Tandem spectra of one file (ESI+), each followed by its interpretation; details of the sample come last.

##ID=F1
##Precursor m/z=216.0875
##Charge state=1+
[84.0815,0.15] "C5H10N+"
[86.0974,0.04]
[97.0291,0.20] "C5H5O2+"
[98.0610,0.04] "C5H8NO+"
[100.0763,0.30] "C5H10NO+"
[101.0236,0.03]
[112.0400,0.10] "C5H6NO2+"
[114.0556,0.11] "C5H8NO2+"
[114.0922,0.03]
[116.0713,0.06] "C5H10NO2+"
[122.0605,0.04]
[124.0755,0.03]
[126.0552,0.03]
[126.0919,0.04] "C7H12NO+"
[128.0710,1.00] "C6H10NO2+"
[143.0584,0.12]
[151.9399,0.03]
[152.0712,0.11] "C8H10NO2+"
[156.0661,0.08] "C7H10NO3+"
[168.0657,0.03]
[170.0815,0.20] "C8H12NO3+"
[171.9215,0.06]
[185.9018,0.11]
[192.9200,0.03]
[192.9861,0.03]
[198.1134,0.06]
[203.9124,0.08]
[216.0878,0.32] "C9H14NO5+ precursor"
C9H14NO5+; most likely C9H13NO5 as [M+H]+. No structure assigned. Likely class: Carboxylic acids and derivatives. Estimated probability 0.71. Elutes at 0.7 min.

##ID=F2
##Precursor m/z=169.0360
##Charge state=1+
[86.9565,0.02]
[86.9648,0.01]
[95.0859,0.01]
[98.0356,0.03] "C3H4N3O+"
[98.9845,0.02]
[113.9641,0.03]
[122.9843,0.02]
[123.0805,0.01]
[126.0302,0.19] "C4H4N3O2+"
[128.0198,0.03]
[133.9938,0.01]
[141.0410,0.21] "C4H5N4O2+"
[144.0412,0.02]
[145.9982,0.02]
[150.9792,0.04]
[151.0496,0.02]
[152.0097,0.11]
[169.0359,1.00] "C5H5N4O3+ precursor"
Tentative composition C5H5N4O3+. The call may need more than this one scan. Estimated probability 0.70. Elutes at 0.8 min.
Structure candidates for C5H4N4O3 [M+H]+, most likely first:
  Uric acid, O=c1[nH]c(=O)c2[nH]c(O)nc2[nH]1 (0.54)
  none of these (0.46)

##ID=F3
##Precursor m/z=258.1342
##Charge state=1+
[76.9893,0.05]
[86.0971,0.10] "C5H12N+"
[97.0289,0.08] "C5H5O2+"
[104.1076,1.00] "C5H14NO+"
[112.0400,0.04]
[123.9991,0.04]
[125.0003,0.11]
[143.0582,0.05]
[184.0737,0.05]
[198.0888,0.06]
[212.1283,0.11] "C11H18NO3+"
[235.2822,0.04]
[258.1353,0.08] "C12H20NO5+ precursor"
Tentative composition C12H20NO5+. A better scan would help confirm this. Estimated probability 0.87. Elutes at 0.9 min.

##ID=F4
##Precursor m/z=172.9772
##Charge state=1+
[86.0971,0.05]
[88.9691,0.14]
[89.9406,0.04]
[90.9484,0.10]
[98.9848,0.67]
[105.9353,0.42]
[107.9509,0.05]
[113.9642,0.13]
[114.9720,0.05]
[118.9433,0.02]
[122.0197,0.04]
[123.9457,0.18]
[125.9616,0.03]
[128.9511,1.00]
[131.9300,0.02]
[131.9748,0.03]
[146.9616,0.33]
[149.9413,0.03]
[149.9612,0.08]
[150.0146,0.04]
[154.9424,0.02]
Reads as inorganic or metal-containing ion. Estimated probability 0.80. Elutes at 0.7 min.

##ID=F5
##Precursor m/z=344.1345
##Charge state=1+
[85.0291,0.04] "C4H5O2+"
[97.0290,0.11] "C5H5O2+"
[99.0446,0.03]
[107.0497,0.08] "C7H7O+"
[112.0398,0.03]
[119.0496,0.08] "C8H7O+"
[121.0652,0.03]
[123.0444,0.15] "C7H7O2+"
[127.0393,0.10] "C6H7O3+"
[136.0760,0.32] "C8H10NO+"
[138.0551,0.03]
[143.0580,0.05]
[144.0658,0.09] "C6H10NO3+"
[147.0443,0.10] "C9H7O2+"
[148.0759,0.31] "C9H10NO+"
[160.0759,0.05] "C10H10NO+"
[161.0685,0.04]
[165.0549,0.40] "C9H9O3+"
[178.0865,0.03]
[182.0815,0.32] "C9H12NO3+"
[194.0815,0.15] "C10H12NO3+"
[214.0864,0.05] "C13H12NO2+"
[260.0919,0.06] "C14H14NO4+"
[262.1078,0.09] "C14H16NO4+"
[280.1183,0.56] "C14H18NO5+"
[298.1292,0.06] "C14H20NO6+"
[308.1132,0.71] "C15H18NO6+"
[326.1238,1.00] "C15H20NO7+"
Likely N-Fructosyl tyrosine, O=C(O)C(Cc1ccc(O)cc1)NCC1(O)OC(CO)C(O)C1O or a close isomer (C15H21NO8, [M+H]+). Likely class: Carboxylic acids and derivatives. Estimated probability 0.83. Elutes at 0.6 min.
Structure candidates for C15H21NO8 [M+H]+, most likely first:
  N-(1-deoxy-fructopyranos-1-yl)-tyrosine betaine, O=C(O)C(Cc1ccc(O)cc1)NCC1(O)OCC(O)C(O)C1O (0.18)
  N-Fructosyl tyrosine, O=C(O)C(Cc1ccc(O)cc1)NCC1(O)OC(CO)C(O)C1O (0.17)
  O=C(O)C(Cc1ccc(O)cc1)NCC(=O)C(O)C(O)C(O)CO (0.03)
  none of these (0.62)

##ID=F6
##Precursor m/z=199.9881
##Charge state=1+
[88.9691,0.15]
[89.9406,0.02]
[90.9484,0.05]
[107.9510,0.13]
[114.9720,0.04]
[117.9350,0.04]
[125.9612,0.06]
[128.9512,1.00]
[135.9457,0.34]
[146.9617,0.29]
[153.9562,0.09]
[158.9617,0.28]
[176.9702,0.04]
Reads as inorganic or metal-containing ion. Estimated probability 0.80. Elutes at 0.4 min.

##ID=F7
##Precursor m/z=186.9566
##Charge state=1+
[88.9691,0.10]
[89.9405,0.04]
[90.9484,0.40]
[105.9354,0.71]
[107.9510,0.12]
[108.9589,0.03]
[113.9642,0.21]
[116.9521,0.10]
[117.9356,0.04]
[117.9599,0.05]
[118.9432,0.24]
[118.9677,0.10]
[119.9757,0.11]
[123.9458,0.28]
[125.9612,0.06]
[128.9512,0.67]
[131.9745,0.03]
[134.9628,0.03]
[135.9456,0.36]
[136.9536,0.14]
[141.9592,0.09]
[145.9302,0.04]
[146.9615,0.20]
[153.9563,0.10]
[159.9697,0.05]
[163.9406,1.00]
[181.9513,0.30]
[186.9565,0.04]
Reads as inorganic or metal-containing ion. Estimated probability 0.80. Elutes at 0.4 min.

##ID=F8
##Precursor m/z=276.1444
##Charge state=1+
[81.0345,0.06] "C5H5O+"
[86.0971,0.35] "C5H12N+"
[87.0322,0.09]
[87.1004,0.07]
[88.0399,0.13] "C3H6NO2+"
[97.0289,0.11] "C5H5O2+"
[116.0711,0.20] "C5H10NO2+"
[127.0394,0.11] "C6H7O3+"
[128.0710,0.29] "C6H10NO2+"
[132.1023,0.14] "C6H14NO2+"
[133.1055,0.07]
[134.1070,0.05]
[143.0578,0.05]
[145.0630,0.08]
[183.9126,0.07]
[212.1286,0.06] "C11H18NO3+"
[213.9232,0.11]
[214.1079,0.14] "C10H16NO4+"
[214.1348,0.12]
[230.1389,0.19] "C11H20NO4+"
[231.1416,0.06]
[232.1186,0.27] "C10H18NO5+"
[232.1446,0.71]
[242.1024,0.60]
[250.1551,0.10]
[258.1339,0.08] "C12H20NO5+"
[260.1133,1.00] "C11H18NO6+"
[260.1396,0.84]
Tentative composition C12H22NO6+. Likely class: Carboxylic acids and derivatives. Estimated probability 0.80. Elutes at 0.9 min.

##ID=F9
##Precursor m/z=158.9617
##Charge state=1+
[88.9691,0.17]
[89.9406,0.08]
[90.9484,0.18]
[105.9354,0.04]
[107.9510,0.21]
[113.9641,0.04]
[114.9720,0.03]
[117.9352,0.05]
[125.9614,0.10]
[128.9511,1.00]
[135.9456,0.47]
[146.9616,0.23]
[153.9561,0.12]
Reads as inorganic or metal-containing ion. Estimated probability 0.80. Elutes at 0.4 min.

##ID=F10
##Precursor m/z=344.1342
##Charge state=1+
[85.0292,0.05] "C4H5O2+"
[97.0292,0.12] "C5H5O2+"
[107.0495,0.10] "C7H7O+"
[112.0399,0.03]
[119.0499,0.08] "C8H7O+"
[123.0445,0.14] "C7H7O2+"
[127.0396,0.08] "C6H7O3+"
[136.0760,0.29] "C8H10NO+"
[138.0552,0.04] "C7H8NO2+"
[143.0582,0.04]
[144.0663,0.09] "C6H10NO3+"
[147.0444,0.10] "C9H7O2+"
[148.0758,0.29] "C9H10NO+"
[160.0764,0.03]
[161.0685,0.04]
[162.0764,0.02]
[165.0549,0.32] "C9H9O3+"
[182.0815,0.35] "C9H12NO3+"
[194.0817,0.12] "C10H12NO3+"
[202.0715,0.04] "C8H12NO5+"
[214.0865,0.05] "C13H12NO2+"
[232.0988,0.03]
[260.0932,0.07] "C14H14NO4+"
[262.1078,0.07] "C14H16NO4+"
[280.1188,0.53] "C14H18NO5+"
[298.1292,0.07] "C14H20NO6+"
[308.1132,0.72] "C15H18NO6+"
[326.1241,1.00] "C15H20NO7+"
Likely N-Fructosyl tyrosine, O=C(O)C(Cc1ccc(O)cc1)NCC1(O)OC(CO)C(O)C1O or a close isomer (C15H21NO8, [M+H]+). Likely class: Carboxylic acids and derivatives. Estimated probability 0.83. Elutes at 0.7 min.
Structure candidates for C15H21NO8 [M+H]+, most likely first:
  N-(1-deoxy-fructopyranos-1-yl)-tyrosine betaine, O=C(O)C(Cc1ccc(O)cc1)NCC1(O)OCC(O)C(O)C1O (0.18)
  N-Fructosyl tyrosine, O=C(O)C(Cc1ccc(O)cc1)NCC1(O)OC(CO)C(O)C1O (0.17)
  O=C(O)C(Cc1ccc(O)cc1)NCC(=O)C(O)C(O)C(O)CO (0.03)
  none of these (0.62)

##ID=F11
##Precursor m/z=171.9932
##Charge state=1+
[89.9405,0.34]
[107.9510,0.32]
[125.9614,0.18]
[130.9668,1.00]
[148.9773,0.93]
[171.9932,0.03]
Reads as inorganic or metal-containing ion. Estimated probability 0.80. Elutes at 0.3 min.

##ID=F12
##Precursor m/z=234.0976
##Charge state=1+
[84.0816,0.07] "C5H10N+"
[85.0293,0.05] "C4H5O2+"
[87.0323,0.06]
[90.0557,0.25] "C3H8NO2+"
[90.9485,0.07]
[97.0291,0.37] "C5H5O2+"
[102.0555,0.31] "C4H8NO2+"
[112.0398,0.11] "C5H6NO2+"
[122.0606,0.07] "C7H8NO+"
[127.0394,0.12] "C6H7O3+"
[128.0713,0.06] "C6H10NO2+"
[131.9510,0.14]
[143.0579,0.25]
[144.9589,0.07]
[152.0710,0.05] "C8H10NO2+"
[157.9663,0.06]
[161.0682,0.09]
[168.0660,0.13] "C8H10NO3+"
[170.0816,0.22] "C8H12NO3+"
[173.9618,0.08]
[185.9023,0.06]
[185.9612,0.13]
[188.0921,0.40] "C8H14NO4+"
[215.9120,0.12]
[215.9720,0.05]
[216.0872,1.00] "C9H14NO5+"
[216.1215,0.23]
[234.0980,0.49] "C9H16NO6+ precursor"
Tentative composition C9H16NO6+. Estimated probability 0.81. Elutes at 0.8 min.
Structure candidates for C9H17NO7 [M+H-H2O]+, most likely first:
  CC(NC(C=O)C(O)C(O)C(O)CO)C(=O)O (0.30)
  N-(1-Deoxy-1-fructosyl)alanine, CC(NCC1(O)OC(CO)C(O)C1O)C(=O)O (0.10)
  N-(1-deoxy-fructopyranos-1-yl)-alanine betaine, CC(NCC1(O)OCC(O)C(O)C1O)C(=O)O (0.04)
  none of these (0.56)

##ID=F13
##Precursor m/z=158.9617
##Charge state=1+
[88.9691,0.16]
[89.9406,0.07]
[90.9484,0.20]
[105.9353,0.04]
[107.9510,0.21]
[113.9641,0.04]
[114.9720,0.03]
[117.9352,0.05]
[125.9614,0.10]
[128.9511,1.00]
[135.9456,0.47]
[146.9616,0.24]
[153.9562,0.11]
Reads as inorganic or metal-containing ion. Estimated probability 0.80. Elutes at 0.5 min.

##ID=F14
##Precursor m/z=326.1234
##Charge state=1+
[81.0347,0.04] "C5H5O+"
[85.0292,0.25] "C4H5O2+"
[86.0324,0.12]
[97.0292,0.16] "C5H5O2+"
[107.0499,0.11] "C7H7O+"
[112.0399,0.05] "C5H6NO2+"
[116.0711,1.00] "C5H10NO2+"
[118.0868,0.06] "C5H12NO2+"
[119.0496,0.15] "C8H7O+"
[123.0445,0.20] "C7H7O2+"
[127.0395,0.17] "C6H7O3+"
[136.0762,0.34] "C8H10NO+"
[138.0553,0.05] "C7H8NO2+"
[144.0663,0.09] "C6H10NO3+"
[145.0498,0.06] "C6H9O4+"
[146.9820,0.05]
[147.0443,0.13] "C9H7O2+"
[148.0760,0.28] "C9H10NO+"
[161.0689,0.05]
[165.0551,0.40] "C9H9O3+"
[182.0818,0.26] "C9H12NO3+"
[194.0820,0.11] "C10H12NO3+"
[206.0563,0.06]
[262.1078,0.09] "C14H16NO4+"
[280.1184,0.51] "C14H18NO5+"
[290.0423,0.05]
[308.1129,0.54]
[326.1235,0.49] "C15H20NO7+ precursor"
Tentatively N-Fructosyl tyrosine, O=C(O)C(Cc1ccc(O)cc1)NCC1(O)OC(CO)C(O)C1O or a related isomer (C15H21NO8, [M+H-H2O]+). Likely class: Carboxylic acids and derivatives. Estimated probability 0.69. Elutes at 0.7 min.
Structure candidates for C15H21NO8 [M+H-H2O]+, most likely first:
  N-Fructosyl tyrosine, O=C(O)C(Cc1ccc(O)cc1)NCC1(O)OC(CO)C(O)C1O (0.24)
  N-(1-deoxy-fructopyranos-1-yl)-tyrosine betaine, O=C(O)C(Cc1ccc(O)cc1)NCC1(O)OCC(O)C(O)C1O (0.12)
  O=C(O)C(Cc1ccc(O)cc1)NCC(=O)C(O)C(O)C(O)CO (0.08)
  O=C(O)C(Cc1ccc(O)cc1)NC1(CO)OC(CO)C(O)C1O (0.07)
  none of these (0.49)

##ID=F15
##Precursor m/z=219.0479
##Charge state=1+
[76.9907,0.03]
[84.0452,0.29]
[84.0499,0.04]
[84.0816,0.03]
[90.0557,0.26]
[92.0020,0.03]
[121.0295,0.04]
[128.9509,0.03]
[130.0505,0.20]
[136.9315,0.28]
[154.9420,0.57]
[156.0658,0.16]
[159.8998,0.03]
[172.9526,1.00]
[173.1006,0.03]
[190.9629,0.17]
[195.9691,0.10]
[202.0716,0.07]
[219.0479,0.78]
Reads as inorganic or metal-containing ion. A better scan would help confirm this. Estimated probability 0.78. Elutes at 0.8 min.

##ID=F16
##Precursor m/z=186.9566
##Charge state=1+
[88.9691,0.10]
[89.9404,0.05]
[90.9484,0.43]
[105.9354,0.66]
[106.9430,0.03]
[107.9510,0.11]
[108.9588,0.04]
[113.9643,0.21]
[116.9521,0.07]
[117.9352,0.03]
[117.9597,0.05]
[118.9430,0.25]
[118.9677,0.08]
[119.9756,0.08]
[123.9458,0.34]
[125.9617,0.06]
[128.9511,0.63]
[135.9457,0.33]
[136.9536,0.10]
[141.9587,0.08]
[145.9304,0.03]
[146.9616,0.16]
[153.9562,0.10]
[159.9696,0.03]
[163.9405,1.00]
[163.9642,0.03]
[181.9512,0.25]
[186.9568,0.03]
Reads as inorganic or metal-containing ion. Estimated probability 0.80. Elutes at 0.3 min.

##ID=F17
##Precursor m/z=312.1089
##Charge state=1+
[81.0342,0.03] "C5H5O+"
[84.9605,0.01]
[88.0401,0.03] "C3H6NO2+"
[103.0397,0.07] "C4H7O3+"
[104.0535,0.03]
[118.0655,0.02]
[127.0396,0.02]
[133.0322,0.09]
[136.0761,0.03] "C8H10NO+"
[143.0574,0.02]
[149.0448,0.02]
[150.0566,0.11] "C8H8NO2+"
[164.0709,0.63] "C9H10NO2+"
[222.0760,0.03]
[228.0698,0.02]
[230.0856,0.05]
[248.0957,0.03]
[271.0002,0.02]
[276.0904,0.19]
[294.1006,0.11]
[312.1082,1.00] "C14H18NO7+ precursor"
Tentative composition C14H18NO7+. A better scan would help confirm this. Estimated probability 0.73. Elutes at 0.9 min.

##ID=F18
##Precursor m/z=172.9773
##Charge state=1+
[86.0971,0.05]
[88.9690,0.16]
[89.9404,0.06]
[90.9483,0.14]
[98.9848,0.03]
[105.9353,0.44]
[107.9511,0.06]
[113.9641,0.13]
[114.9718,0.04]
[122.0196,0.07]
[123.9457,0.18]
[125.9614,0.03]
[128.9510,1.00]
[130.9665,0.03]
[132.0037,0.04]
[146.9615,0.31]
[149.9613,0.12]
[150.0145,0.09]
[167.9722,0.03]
Reads as inorganic or metal-containing ion. Estimated probability 0.80. Elutes at 0.9 min.

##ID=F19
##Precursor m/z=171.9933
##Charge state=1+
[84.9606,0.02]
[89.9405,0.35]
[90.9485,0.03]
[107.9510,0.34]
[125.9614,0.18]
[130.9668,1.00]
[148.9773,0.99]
Reads as inorganic or metal-containing ion. Estimated probability 0.80. Elutes at 0.5 min.

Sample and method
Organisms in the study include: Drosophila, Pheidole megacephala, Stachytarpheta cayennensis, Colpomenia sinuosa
MS platform: Q Exactive
Method: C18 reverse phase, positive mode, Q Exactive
Extract: methanol-water (4:1)
Material: insect
Latitude and longitude as deposited: 21.63 N, 158.04 W
Project: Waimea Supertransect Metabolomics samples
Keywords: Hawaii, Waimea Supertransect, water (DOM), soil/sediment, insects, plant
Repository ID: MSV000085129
